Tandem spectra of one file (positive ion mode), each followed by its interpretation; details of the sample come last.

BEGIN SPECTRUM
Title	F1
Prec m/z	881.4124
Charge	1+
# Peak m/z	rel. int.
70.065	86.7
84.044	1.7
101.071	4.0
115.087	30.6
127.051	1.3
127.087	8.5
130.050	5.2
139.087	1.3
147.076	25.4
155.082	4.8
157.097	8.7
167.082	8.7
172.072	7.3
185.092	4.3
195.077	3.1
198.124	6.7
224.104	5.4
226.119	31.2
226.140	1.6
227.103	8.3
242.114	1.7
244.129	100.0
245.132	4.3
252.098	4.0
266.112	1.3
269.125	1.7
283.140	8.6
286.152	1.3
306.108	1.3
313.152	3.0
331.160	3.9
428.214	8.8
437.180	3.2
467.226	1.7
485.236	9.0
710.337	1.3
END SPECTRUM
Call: C36H57N12O14+; most likely C36H56N12O14 as [M+H]+. No structure assigned. Estimated probability 0.82. It comes off at 32 s.

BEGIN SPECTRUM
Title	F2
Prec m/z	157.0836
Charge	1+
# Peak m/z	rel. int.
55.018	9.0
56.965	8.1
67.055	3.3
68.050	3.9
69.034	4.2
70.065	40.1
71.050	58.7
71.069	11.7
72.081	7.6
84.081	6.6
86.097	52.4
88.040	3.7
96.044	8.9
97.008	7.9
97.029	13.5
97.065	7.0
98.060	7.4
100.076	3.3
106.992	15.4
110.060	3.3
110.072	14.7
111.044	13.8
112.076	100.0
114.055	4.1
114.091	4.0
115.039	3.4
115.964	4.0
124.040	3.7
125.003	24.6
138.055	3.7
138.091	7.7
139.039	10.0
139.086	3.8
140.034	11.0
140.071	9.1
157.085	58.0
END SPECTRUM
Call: Fragments with one fitting formula: 112.076 C6H10NO+, 111.044 C6H7O2+, 97.029 C5H5O2+. Formula: undetermined. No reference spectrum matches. It comes off at 39 s.

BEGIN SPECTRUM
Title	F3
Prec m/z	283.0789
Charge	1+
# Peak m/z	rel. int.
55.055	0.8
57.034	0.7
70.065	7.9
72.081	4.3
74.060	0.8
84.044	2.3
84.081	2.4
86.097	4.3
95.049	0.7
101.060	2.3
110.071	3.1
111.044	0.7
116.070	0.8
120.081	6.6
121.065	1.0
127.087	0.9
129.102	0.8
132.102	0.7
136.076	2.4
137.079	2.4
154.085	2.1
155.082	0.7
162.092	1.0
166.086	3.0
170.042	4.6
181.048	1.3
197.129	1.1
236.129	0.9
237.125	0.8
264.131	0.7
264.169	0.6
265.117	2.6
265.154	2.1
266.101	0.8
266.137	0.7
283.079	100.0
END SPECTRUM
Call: Fragments with one fitting formula: 120.081 C8H10N+, 72.081 C4H10N+, 70.065 C4H8N+. Often a marker: 120.081 (phenylalanine immonium), 70.065 (proline immonium); isomers are possible. Formula: undetermined. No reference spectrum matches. It comes off at 40 s.

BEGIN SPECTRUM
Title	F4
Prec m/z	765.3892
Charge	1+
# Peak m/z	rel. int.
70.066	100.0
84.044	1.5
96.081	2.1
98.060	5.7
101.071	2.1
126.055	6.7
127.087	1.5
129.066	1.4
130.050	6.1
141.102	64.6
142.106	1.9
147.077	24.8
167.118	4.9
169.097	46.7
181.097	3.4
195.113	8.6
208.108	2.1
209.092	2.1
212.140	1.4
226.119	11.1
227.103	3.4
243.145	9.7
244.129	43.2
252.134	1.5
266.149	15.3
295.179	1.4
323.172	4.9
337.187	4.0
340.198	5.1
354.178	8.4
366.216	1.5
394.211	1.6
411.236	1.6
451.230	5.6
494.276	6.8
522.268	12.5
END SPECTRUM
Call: C33H53N10O11+; most likely C33H52N10O11 as [M+H]+. No structure assigned. Estimated probability 0.78. It comes off at 30 s.
Ranked candidates for C33H52N10O11 [M+H]+: CC(N)C(=O)N1CCCC1C(=O)N1CCCC1C(=O)NC(C)C(=O)NCC(=O)NC(CCC(N)=O)C(=O)N1CCCC1C(=O)NC(CCC(N)=O)C(=O)O (in silico): 0.11; not listed: 0.89

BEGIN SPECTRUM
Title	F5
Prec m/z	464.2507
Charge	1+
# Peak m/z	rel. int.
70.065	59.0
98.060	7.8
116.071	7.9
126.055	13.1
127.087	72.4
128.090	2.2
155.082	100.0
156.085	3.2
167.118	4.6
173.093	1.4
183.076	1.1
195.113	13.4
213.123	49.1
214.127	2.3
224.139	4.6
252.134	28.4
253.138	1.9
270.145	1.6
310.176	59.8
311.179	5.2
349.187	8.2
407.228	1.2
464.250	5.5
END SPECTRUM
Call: [M+H]+ of C22H33N5O6; probably NCC(=O)N1CCCC1C(=O)N1CCCC1C(=O)N1CCCC1C(=O)N1CCCC1C(=O)O or a near isomer. Class: Polypeptides. Estimated probability 0.75. It comes off at 33 s.
Ranked candidates for C22H33N5O6 [M+H]+: NCC(=O)N1CCCC1C(=O)N1CCCC1C(=O)N1CCCC1C(=O)N1CCCC1C(=O)O: 0.75; not listed: 0.25

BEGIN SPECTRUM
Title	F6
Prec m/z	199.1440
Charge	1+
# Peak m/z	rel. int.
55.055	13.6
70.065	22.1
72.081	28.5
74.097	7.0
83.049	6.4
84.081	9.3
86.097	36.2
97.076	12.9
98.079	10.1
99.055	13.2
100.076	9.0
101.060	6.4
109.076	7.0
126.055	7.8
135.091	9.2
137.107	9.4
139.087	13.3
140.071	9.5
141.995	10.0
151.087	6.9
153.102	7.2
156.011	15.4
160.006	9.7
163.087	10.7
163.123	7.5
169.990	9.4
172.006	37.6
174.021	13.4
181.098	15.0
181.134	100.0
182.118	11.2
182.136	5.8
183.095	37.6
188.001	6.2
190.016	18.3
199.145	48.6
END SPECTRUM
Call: Mass differences fit NH3 to 182.118, H2O to 181.134. Fragments: 181.134 C10H17N2O+, 86.097 C5H12N+, 72.081 C4H10N+, 70.065 C4H8N+. C10H19N2O2+; most likely C10H18N2O2 as [M+H]+. No structure assigned. Estimated probability 0.76. It comes off at 31 s.

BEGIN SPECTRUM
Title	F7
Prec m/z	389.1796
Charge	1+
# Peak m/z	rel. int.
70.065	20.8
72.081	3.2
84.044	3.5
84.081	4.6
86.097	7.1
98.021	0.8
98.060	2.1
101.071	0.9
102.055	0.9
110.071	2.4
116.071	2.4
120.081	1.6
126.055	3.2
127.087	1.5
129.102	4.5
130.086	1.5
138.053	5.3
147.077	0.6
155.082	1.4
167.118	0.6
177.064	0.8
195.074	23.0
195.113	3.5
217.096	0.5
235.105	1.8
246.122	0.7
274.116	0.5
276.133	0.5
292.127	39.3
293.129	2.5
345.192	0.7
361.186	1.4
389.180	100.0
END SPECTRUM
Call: [M+Na]+ of C17H26N4O5; a weak lead is NCC(=O)N1CCCC1C(=O)N1CCCC1C(=O)N1CCCC1C(=O)O or something close to it. Class: Polypeptides. Estimated probability 0.53. It comes off at 42 s.
Ranked candidates for C17H26N4O5 [M+Na]+: NCC(=O)N1CCCC1C(=O)N1CCCC1C(=O)N1CCCC1C(=O)O: 0.53; not listed: 0.47

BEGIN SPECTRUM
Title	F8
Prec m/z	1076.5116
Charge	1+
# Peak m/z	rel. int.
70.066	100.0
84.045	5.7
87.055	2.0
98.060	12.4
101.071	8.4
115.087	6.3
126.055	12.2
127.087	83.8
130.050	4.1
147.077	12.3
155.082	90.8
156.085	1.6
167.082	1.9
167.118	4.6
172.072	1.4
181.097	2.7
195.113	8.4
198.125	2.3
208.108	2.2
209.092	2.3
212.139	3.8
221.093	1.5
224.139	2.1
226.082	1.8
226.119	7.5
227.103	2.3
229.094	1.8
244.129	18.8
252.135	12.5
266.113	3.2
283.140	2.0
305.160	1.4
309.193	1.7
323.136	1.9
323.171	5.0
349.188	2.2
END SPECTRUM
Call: Fragments with one fitting formula: 155.082 C7H11N2O2+, 127.087 C6H11N2O+, 70.066 C4H8N+. Often a marker: 70.066 (proline immonium); isomers are possible. Formula: undetermined. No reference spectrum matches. It comes off at 28 s.

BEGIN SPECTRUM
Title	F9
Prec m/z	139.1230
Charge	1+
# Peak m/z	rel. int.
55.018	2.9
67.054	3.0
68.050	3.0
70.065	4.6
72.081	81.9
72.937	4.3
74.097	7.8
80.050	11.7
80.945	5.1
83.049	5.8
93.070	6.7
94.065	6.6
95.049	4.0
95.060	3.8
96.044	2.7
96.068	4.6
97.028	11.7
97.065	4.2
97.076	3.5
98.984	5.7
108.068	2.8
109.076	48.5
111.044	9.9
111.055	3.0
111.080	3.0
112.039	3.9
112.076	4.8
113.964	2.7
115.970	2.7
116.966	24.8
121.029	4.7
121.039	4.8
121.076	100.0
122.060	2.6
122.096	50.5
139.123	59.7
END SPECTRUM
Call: Mass differences fit NH3 to 122.096, C3H9N to 80.050. The ion is C8H15N2+. Estimated probability 0.99. It comes off at 41 s.

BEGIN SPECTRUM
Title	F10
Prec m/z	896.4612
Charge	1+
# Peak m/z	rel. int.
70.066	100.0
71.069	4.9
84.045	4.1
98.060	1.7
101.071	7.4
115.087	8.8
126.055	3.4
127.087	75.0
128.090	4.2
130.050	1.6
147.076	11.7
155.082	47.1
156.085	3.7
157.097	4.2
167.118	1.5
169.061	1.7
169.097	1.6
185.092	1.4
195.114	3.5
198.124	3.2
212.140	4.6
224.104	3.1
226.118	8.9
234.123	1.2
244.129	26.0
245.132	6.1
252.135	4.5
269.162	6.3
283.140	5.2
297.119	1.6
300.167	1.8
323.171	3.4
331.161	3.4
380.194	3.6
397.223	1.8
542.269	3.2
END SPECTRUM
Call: C40H63N11NaO11+; most likely C40H63N11O11 as [M+Na]+. No structure assigned. Class: Polypeptides. This ion alone may not settle the call. Estimated probability 0.80. It comes off at 30 s.

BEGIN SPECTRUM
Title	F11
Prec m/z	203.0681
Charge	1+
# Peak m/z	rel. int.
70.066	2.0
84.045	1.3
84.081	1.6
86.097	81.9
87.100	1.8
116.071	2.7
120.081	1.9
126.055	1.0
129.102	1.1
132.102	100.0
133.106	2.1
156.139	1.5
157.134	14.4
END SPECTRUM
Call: Fragments with one fitting formula: 86.097 C5H12N+. Often a marker: 86.097 (leucine or isoleucine immonium); isomers are possible. Formula: undetermined. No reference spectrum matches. It comes off at 36 s.

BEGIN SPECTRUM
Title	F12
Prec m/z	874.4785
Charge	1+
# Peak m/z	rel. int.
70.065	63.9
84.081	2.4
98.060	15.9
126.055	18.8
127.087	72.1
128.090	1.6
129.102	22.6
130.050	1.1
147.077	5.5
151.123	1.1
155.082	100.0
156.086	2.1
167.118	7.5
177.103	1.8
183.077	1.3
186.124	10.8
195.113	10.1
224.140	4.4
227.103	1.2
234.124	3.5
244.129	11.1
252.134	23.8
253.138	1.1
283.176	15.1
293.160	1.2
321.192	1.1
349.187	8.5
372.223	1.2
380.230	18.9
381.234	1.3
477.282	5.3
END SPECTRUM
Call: Main product ions: 252.134 C12H18N3O3+, 155.082 C7H11N2O2+, 129.102 C6H13N2O+, 127.087 C6H11N2O+, 126.055 C6H8NO2+, 70.065 C4H8N+. C40H64N11O11+; most likely C40H63N11O11 as [M+H]+. No structure assigned. Class: Polypeptides. Estimated probability 0.86. It comes off at 28 s.
Ranked candidates for C40H63N11O11 [M+H]+: NCCCCC(NC(=O)CNC(=O)C1CCCN1C(=O)C1CCCN1C(=O)C1CCCN1C(=O)C1CCCN1C(=O)CN)C(=O)N1CCCC1C(=O)NC(CCC(N)=O)C(=O)O (in silico): 0.14; not listed: 0.86

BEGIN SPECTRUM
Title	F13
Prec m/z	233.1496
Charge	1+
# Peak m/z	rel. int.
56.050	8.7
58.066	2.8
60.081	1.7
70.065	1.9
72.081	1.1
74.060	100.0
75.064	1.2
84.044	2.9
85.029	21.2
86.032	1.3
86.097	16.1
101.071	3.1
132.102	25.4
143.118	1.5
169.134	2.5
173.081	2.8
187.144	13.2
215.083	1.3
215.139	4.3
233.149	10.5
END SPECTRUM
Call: Mass differences fit CH2O2 to 187.144. C10H21N2O4+; most likely C10H20N2O4 as [M+H]+. No structure assigned. Class: Carboxylic acids and derivatives. Estimated probability 0.98. It comes off at 38 s.
Ranked candidates for C10H20N2O4 [M+H]+: Threonylleucine, CC(C)CC(NC(=O)C(N)C(C)O)C(=O)O: 0.30; Thr-Ile, CCC(C)C(NC(=O)C(N)C(C)O)C(=O)O: 0.10; not listed: 0.60

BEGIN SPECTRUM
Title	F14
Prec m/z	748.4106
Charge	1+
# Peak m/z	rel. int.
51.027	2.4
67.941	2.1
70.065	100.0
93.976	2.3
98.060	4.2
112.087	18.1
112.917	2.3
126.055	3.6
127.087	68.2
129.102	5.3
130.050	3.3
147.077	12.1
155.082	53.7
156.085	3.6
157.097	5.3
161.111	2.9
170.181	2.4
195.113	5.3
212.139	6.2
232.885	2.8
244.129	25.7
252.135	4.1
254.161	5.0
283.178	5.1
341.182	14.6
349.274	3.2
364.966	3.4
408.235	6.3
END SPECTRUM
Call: Peaks explained: 212.139 C10H18N3O2+, 155.082 C7H11N2O2+, 147.077 C5H11N2O3+, 127.087 C6H11N2O+, 112.087 C5H10N3+, 70.065 C4H8N+. C33H54N11O9+; most likely C33H53N11O9 as [M+H]+. No structure assigned. Class: Polypeptides. Estimated probability 0.90. It comes off at 42 s.
Ranked candidates for C33H53N11O9 [M+H]+: NCC(=O)N1CCCC1C(=O)N1CCCC1C(=O)NC(CCCN=C(N)N)C(=O)N1CCCC1C(=O)N1CCCC1C(=O)NC(CCC(N)=O)C(=O)O (in silico): 0.17; not listed: 0.83

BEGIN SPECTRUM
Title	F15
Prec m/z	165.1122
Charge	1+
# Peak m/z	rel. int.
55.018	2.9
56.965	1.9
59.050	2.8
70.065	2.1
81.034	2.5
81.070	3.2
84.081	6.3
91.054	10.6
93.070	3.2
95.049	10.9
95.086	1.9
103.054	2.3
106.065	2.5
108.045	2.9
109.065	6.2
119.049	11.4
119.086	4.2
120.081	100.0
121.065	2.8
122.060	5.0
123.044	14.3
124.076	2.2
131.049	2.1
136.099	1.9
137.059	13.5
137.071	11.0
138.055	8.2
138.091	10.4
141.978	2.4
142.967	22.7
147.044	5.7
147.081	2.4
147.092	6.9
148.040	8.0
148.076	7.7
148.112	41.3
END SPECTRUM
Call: Fragments with one fitting formula: 120.081 C8H10N+, 84.081 C5H10N+. Often a marker: 120.081 (phenylalanine immonium); isomers are possible. Formula: undetermined. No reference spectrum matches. It comes off at 43 s.

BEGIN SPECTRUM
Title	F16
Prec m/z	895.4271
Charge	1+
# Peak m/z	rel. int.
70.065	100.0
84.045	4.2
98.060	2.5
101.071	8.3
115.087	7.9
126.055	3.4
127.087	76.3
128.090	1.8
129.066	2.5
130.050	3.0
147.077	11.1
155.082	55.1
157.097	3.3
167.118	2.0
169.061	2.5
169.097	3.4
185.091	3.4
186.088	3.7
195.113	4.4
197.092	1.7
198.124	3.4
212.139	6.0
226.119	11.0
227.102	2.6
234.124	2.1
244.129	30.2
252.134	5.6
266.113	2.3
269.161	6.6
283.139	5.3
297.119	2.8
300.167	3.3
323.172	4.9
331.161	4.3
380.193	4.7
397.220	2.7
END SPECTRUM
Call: Peaks explained: 127.087 C6H11N2O+, 70.065 C4H8N+. Tentative composition C37H59N12O14+. Estimated probability 0.62. It comes off at 28 s.

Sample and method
Sample origin: Homo sapiens
Acquired on: Q Exactive
Study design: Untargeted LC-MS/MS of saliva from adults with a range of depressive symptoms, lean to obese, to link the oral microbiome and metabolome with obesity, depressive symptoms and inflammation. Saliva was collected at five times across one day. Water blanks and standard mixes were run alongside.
Extract: 80% methanol
Time: waking
Material: saliva
Project: SEED - Saliva Dataset
